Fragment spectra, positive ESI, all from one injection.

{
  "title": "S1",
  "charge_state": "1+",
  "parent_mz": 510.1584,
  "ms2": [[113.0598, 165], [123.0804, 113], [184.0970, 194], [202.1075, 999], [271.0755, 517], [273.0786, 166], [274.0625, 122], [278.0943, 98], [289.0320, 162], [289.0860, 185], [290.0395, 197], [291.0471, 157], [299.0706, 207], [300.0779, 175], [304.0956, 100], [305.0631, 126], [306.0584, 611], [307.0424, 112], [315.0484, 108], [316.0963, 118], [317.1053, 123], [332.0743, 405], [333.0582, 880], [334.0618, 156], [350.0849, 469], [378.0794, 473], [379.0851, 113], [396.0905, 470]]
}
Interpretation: Formula candidates: C27H28NO7S+ 0.86. The first would be C27H27NO7S as [M+H]+. If C27H28NO7S+: fragments: 396.0905 C21H18NO5S+, 378.0794 C21H16NO4S+, 350.0849 C20H16NO3S+, 333.0582 C20H13O3S+, 332.0743 C20H14NO2S+, 317.1053 C14H21O6S+, 316.0963 C20H14NO3+, 315.0484 C20H11O2S+, 307.0424 C18H11O3S+, 306.0584 C18H12NO2S+, 305.0631 C19H13O2S+, 299.0706 C20H11O3+, 291.0471 C18H11O2S+, 289.0860 C19H13O3+, 271.0755 C19H11O2+, 202.1075 C9H16NO4+, 184.0970 C9H14NO3+, 123.0804 C8H11O+, 113.0598 C6H9O2+. Observed at 6.0 min.

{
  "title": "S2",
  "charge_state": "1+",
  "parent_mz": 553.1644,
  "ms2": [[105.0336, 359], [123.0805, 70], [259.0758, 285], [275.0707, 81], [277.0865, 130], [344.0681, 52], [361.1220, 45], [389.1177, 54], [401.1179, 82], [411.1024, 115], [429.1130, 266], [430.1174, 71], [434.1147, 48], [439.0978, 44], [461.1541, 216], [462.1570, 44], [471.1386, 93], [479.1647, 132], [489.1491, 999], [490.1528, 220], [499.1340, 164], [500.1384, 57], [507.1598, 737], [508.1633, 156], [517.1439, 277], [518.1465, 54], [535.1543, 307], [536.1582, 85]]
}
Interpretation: Precursor loses H2O to 535.1543, 2 H2O to 517.1439, CH2O2 to 507.1598, CH2O2 + H2O to 489.1491. Formula candidates: C28H29N2O8S+ 0.55. The first would be C28H28N2O8S as [M+H]+. If C28H29N2O8S+: fragment formulas: 535.1543 C28H27N2O7S+, 517.1439 C28H25N2O6S+, 507.1598 C27H27N2O6S+, 499.1340 C28H23N2O5S+, 489.1491 C27H25N2O5S+, 479.1647 C26H27N2O5S+, 471.1386 C27H23N2O4S+, 461.1541 C26H25N2O4S+, 429.1130 C21H21N2O6S+, 411.1024 C21H19N2O5S+, 401.1179 C20H21N2O5S+, 123.0805 C8H11O+, 105.0336 C7H5O+. Observed at 6.9 min.

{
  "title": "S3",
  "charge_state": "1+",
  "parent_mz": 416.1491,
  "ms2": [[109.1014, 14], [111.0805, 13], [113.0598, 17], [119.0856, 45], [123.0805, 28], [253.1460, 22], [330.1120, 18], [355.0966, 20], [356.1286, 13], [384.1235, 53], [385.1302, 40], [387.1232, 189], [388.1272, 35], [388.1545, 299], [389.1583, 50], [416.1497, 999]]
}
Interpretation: Precursor loses CO to 388.1545, CH4O to 384.1235. Formula candidates: C25H22NO5+ 0.72. If C25H22NO5+: assigned ions: 388.1545 C24H22NO4+, 387.1232 C24H19O5+, 384.1235 C24H18NO4+, 356.1286 C23H18NO3+, 355.0966 C23H15O4+, 330.1120 C21H16NO3+, 123.0805 C8H11O+, 119.0856 C9H11+, 113.0598 C6H9O2+, 111.0805 C7H11O+, 109.1014 C8H13+. Observed at 7.1 min.

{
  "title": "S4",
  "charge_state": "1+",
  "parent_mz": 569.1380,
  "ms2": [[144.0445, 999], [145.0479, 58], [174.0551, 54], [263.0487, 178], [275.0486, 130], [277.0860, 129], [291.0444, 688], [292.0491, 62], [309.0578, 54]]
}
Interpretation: Formula candidates: C31H25N2O7S+ 0.32; C25H26N2NaO12+ 0.13. Observed at 6.1 min.

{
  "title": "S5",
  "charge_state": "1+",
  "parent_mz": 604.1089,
  "ms2": [[273.0396, 228, "C14H9O6+"], [435.0714, 222, "C23H15O9+ loss of C7H7NO4"], [463.0664, 999, "C24H15O10+ loss of C6H7NO3"], [464.0697, 149], [465.0823, 50, "C24H17O10+ loss of C6H5NO3"], [481.0773, 40, "C24H17O11+ loss of C6H5NO2"], [586.0987, 717, "C30H20NO12+ loss of H2O"], [587.1019, 165], [604.1093, 471, "C30H22NO13+ (precursor)"]]
}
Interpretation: Likely formula C30H21NO13 ([M+H]+, ion C30H22NO13+). Observed at 6.4 min.

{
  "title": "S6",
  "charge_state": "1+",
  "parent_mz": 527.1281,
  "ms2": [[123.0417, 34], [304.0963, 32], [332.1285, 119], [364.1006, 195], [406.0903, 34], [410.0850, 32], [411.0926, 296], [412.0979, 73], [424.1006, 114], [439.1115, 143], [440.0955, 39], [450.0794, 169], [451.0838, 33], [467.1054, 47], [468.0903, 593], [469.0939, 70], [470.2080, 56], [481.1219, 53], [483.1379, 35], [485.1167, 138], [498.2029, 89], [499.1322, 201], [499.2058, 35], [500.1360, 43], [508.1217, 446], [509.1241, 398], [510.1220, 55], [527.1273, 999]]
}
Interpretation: Precursor loses CO to 499.1322, C2H2O to 485.1167. Observed at 6.1 min.

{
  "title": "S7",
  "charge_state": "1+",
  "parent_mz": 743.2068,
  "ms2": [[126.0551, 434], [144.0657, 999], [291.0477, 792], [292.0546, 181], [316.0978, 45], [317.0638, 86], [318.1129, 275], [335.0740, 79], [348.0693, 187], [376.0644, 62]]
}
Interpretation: Small ions: 144.0657 C6H10NO3+, 126.0551 C6H8NO2+. Observed at 6.8 min.

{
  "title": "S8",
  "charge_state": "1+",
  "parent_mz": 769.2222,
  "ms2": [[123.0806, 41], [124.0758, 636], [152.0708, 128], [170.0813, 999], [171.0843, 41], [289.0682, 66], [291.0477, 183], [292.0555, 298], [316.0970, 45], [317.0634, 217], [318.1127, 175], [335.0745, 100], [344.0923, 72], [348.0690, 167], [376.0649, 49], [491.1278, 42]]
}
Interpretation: Small ions: 170.0813 C8H12NO3+, 152.0708 C8H10NO2+, 124.0758 C7H10NO+. Observed at 6.8 min.

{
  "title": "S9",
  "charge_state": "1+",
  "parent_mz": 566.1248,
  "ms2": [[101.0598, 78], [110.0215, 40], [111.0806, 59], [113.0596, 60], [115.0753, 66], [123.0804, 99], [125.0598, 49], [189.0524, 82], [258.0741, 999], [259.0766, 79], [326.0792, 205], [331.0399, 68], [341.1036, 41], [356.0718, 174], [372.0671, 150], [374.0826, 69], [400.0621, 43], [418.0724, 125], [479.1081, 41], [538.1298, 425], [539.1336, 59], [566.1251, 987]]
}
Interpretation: Precursor loses CO to 538.1298. Small ions: 123.0804 C8H11O+, 115.0753 C6H11O2+, 113.0596 C6H9O2+, 111.0806 C7H11O+, 101.0598 C5H9O2+. Formula candidates: C30H25NNaO7S+ 0.25. Observed at 6.2 min.

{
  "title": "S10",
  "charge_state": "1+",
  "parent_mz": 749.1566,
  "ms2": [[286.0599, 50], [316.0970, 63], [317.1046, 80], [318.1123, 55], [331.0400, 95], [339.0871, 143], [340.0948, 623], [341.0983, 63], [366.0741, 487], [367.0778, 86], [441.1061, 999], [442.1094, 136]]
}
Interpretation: Formula candidates: C41H30N2NaO9S+ 0.10. Observed at 6.9 min.

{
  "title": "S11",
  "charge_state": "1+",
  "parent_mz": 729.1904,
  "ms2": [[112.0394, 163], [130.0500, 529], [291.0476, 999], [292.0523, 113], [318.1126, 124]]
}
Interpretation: Small ions: 130.0500 C5H8NO3+, 112.0394 C5H6NO2+. Observed at 6.4 min.

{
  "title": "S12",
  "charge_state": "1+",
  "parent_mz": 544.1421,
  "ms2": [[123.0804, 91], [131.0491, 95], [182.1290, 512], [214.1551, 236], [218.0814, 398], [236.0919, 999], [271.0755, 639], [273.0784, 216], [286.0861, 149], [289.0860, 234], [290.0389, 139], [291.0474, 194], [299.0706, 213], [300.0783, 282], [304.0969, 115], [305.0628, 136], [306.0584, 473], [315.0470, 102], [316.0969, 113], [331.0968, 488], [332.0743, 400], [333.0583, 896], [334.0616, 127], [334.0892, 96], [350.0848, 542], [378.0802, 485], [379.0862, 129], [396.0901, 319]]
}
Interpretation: Small ions: 123.0804 C8H11O+. Formula candidates: C22H30N3O9S2+ 0.43. Observed at 6.1 min.

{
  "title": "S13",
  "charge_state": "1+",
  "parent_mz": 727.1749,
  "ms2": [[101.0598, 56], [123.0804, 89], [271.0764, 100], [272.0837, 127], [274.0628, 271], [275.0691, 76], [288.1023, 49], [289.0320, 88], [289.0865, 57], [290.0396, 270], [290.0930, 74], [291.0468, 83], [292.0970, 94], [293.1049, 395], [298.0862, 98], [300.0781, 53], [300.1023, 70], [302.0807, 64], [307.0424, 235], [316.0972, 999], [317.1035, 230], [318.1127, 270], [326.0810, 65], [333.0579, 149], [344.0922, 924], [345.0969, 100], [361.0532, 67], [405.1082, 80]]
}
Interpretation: Small ions: 123.0804 C8H11O+, 101.0598 C5H9O2+. Observed at 6.9 min.

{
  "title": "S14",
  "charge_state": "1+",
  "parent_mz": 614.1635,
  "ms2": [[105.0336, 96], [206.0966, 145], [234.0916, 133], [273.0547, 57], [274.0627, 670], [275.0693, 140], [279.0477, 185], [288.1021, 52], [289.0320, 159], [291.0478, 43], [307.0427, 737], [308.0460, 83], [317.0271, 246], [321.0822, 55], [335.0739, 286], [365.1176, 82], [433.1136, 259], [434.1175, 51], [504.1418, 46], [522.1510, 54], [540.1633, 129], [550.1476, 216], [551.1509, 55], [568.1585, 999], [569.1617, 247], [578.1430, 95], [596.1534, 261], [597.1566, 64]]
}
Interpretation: Precursor loses H2O to 596.1534, CH2O2 to 568.1585, CH2O2 + H2O to 550.1476, C2H2O3 to 540.1633. Formula candidates: C25H29FN3O14+ 0.25. Observed at 7.1 min.

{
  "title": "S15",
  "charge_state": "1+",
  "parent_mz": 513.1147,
  "ms2": [[162.0221, 999, "C5H8NO3S+"], [277.0862, 56], [292.0970, 60, "C18H14NO3+"], [304.0970, 512, "C19H14NO3+"], [305.1004, 60], [317.1049, 202], [319.1206, 819], [320.1239, 101], [350.0850, 118, "C20H16NO3S+ loss of C5H9NO3S"]]
}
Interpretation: Tentative composition C25H25N2O6S2+. Observed at 6.0 min.

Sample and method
Organism or sample type: Streptomyces sp.
Acquired on: Q Exactive
Time: 14 days
Medium: ISP-2 agar
Method: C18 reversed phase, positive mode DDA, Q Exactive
Material: culture extract
Extract: methanol
Project: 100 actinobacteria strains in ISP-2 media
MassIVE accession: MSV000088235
